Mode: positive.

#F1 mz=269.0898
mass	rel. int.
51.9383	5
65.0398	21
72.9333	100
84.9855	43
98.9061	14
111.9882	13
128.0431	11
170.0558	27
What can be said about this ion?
Tentative composition C13H14N2NaO3+. Another ion of the same compound would help confirm this. Some main peaks are unassigned, so the spectrum may be mixed. Observed at 35 s.

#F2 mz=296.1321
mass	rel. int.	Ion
52.0197	10
56.9634	10
57.0342	9	C3H5O+
66.0197	20
67.0285	32	C3H3N2+
69.0427	15
71.0131	21	C3H3O2+
71.0609	32	C3H7N2+
73.0262	17
79.0268	12
81.0405	23
85.0260	12
93.0293	38
94.0388	62	C4H4N3+
108.0409	18
120.0418	100
121.0485	57	C4H9O4+
122.0613	19
123.0641	26	C4H11O4+
135.0644	9	C5H11O4+
148.0599	13
164.0890	37
What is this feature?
Likely N6,N6-Dimethyladenosine, CN(C)c1ncnc2c1ncn2C1OC(CO)C(O)C1O (C12H17N5O4, [M+H]+). Estimated probability 0.75. Observed at 41 s.
Possible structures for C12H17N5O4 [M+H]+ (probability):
  N6,N6-Dimethyladenosine, CN(C)c1ncnc2c1ncn2C1OC(CO)C(O)C1O 0.75
  not listed 0.25

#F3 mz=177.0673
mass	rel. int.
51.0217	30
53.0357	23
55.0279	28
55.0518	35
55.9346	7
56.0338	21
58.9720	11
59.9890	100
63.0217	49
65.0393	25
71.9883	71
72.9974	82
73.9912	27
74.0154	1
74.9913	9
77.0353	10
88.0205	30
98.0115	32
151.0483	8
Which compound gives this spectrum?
Small ions: 65.0393 C5H5+, 55.0279 C2H3N2+. No confident formula. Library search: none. Observed at 69 s.

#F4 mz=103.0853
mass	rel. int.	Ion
50.0158	100
51.0231	89	C4H3+
62.0160	19
74.0125	19
Which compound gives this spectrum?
Ion C4H11N2O+, likely [M+H]+ of C4H10N2O; structure open. Estimated probability 0.71. Observed at 70 s.

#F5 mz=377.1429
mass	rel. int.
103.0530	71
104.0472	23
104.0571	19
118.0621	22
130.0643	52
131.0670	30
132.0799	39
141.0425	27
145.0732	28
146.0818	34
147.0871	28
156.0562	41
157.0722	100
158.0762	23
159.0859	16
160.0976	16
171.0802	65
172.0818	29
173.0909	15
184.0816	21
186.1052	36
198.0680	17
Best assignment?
No confident formula. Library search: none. Observed at 71 s.

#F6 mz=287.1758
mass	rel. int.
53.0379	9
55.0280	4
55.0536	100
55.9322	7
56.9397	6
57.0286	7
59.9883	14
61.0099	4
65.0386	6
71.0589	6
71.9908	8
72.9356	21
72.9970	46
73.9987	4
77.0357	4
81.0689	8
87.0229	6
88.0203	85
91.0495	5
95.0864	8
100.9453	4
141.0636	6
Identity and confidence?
Small ions: 95.0864 C7H11+, 71.0589 C3H7N2+, 65.0386 C5H5+, 55.0536 C4H7+. Candidate ion formulas, none certain: C14H27N2O2S+ (score 0.13, explains 74%). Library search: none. Observed at 80 s.

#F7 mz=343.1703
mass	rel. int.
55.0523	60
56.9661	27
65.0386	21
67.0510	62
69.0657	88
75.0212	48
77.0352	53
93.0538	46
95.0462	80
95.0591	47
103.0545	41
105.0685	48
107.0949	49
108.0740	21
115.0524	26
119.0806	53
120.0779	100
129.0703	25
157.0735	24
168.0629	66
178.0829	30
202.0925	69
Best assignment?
Small ions: 129.0703 C10H9+, 103.0545 C8H7+, 93.0538 C3H9O3+, 65.0386 C5H5+. No confident formula. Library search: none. Observed at 95 s.

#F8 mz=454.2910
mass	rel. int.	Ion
57.0322	37	C3H5O+
57.0695	100	C4H9+
62.0581	27
67.0537	33	C5H7+
69.0685	24	C5H9+
71.0831	28
77.0370	36	C6H5+
78.0400	27
84.0787	10
85.1033	10
89.0618	23
91.0535	59	C7H7+
92.0578	10
95.0850	11	C7H11+
98.0589	10	C5H8NO+
98.9818	27
103.0552	34	C8H7+
119.0438	21
131.0462	14
133.0267	13	C8H5O2+
151.0317	24
218.9677	10
What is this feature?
Probably LPE 16:0, C21H44NO7P, as [M+H]+. This scan alone may not settle the call. Estimated probability 0.77. Observed at 133 s.

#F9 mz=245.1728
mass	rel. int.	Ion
51.0232	19	C4H3+
55.0540	100	C4H7+
56.0564	6
57.0314	41
58.0332	28
65.0396	9	C5H5+
67.0542	20	C5H7+
73.0672	3
77.0393	32	C6H5+
79.0523	25
91.0495	12
226.0721	13
240.0879	17
What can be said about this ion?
Tentative composition C13H25O4+. This scan alone may not settle the call. Estimated probability 0.78. Observed at 137 s.

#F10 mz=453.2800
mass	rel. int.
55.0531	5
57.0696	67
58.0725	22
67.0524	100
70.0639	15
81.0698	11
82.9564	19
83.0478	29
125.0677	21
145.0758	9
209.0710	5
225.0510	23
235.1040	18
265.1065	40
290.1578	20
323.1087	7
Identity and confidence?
Small ions: 81.0698 C6H9+, 70.0639 C4H8N+, 57.0696 C4H9+, 55.0531 C4H7+. No confident formula. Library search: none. Observed at 144 s.

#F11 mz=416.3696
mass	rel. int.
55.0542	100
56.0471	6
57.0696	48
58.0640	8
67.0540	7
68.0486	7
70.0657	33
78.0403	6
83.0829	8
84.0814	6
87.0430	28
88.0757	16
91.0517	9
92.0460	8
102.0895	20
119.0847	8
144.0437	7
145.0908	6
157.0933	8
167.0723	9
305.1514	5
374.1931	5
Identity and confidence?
Candidate ion formulas, none certain: C24H50NO4+ (score 0.52, explains 79%). Under C24H50NO4+: assigned ions: 119.0847 C9H11+, 87.0430 C4H7O2+, 67.0540 C5H7+, 57.0696 C4H9+, 55.0542 C4H7+. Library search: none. Observed at 145 s.

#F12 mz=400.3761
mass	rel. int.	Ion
53.0361	12
55.0536	100	C4H7+
56.0567	8
57.0687	12	C4H9+
58.0626	14
68.0586	5
69.0684	24	C5H9+
70.0648	47	C4H8N+
71.0685	10
73.0292	8	C3H5O2+
86.0581	6
88.0729	17
98.0989	5
102.0883	4
103.0521	5
106.0600	4
117.0563	8
123.1163	5	C9H15+
157.0865	4	C8H13O3+
170.0921	7
198.0883	8
245.0918	5
Identity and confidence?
Tentative composition C24H50NO3+. Estimated probability 0.68. Observed at 154 s.

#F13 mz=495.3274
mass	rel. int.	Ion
57.0691	59	C4H9+
59.0464	28
89.0598	100
91.0495	10
111.0270	13	C2H7O5+
158.0936	12
159.1080	18
162.1284	19
170.0088	9
170.0450	10
174.1243	16
181.0622	9
182.0917	10
221.1031	11	C9H17O6+
242.9958	16
272.1169	11
275.2570	10	C16H35O3+
299.1539	21
303.0911	24
330.0547	10
331.0716	51
333.0913	10
Which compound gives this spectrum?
Tentative composition C28H47O7+. This scan alone may not settle the call. Estimated probability 0.80. Observed at 165 s.

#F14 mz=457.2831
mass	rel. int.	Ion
55.0539	19	C4H7+
57.0318	4
57.0692	100	C4H9+
58.0726	5
69.0699	2
77.0364	6
91.0522	13
95.0458	2
101.0171	6
105.0694	3
107.0506	3
115.0544	3
117.0709	5	C9H9+
121.0218	2
130.0778	3
147.1098	2
155.0230	3
177.0433	2
195.0538	13
215.0212	11
216.0225	3
289.0934	8
What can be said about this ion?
Tentative composition C28H42O3P+. Another ion of the same compound would help confirm this. Estimated probability 0.76. Observed at 178 s.

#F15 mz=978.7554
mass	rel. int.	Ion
55.0526	26	C4H7+
57.0697	26	C4H9+
67.0528	53	C5H7+
69.0683	45	C5H9+
71.0847	37	C5H11+
79.0531	40	C6H7+
81.0687	100	C6H9+
83.0470	18
83.0851	16	C6H11+
93.0698	42	C7H9+
95.0843	66	C7H11+
97.1000	33	C7H13+
99.0800	18	C6H11O+
105.0684	18	C8H9+
107.0862	16	C8H11+
109.0995	26	C8H13+
111.0791	15	C7H11O+
113.0947	17	C7H13O+
119.0862	14	C9H11+
121.1002	40	C9H13+
123.1128	18
147.1149	19	C11H15+
Best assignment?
Tentative composition C57H104NO11+. Estimated probability 0.67. Observed at 208 s.

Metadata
Species: Antarctic bacteria
Instrument: Agilent QTOF
Preparation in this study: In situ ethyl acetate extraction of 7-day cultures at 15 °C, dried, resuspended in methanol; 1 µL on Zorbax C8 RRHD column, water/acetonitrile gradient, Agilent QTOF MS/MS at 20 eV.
Medium: CGA
Project: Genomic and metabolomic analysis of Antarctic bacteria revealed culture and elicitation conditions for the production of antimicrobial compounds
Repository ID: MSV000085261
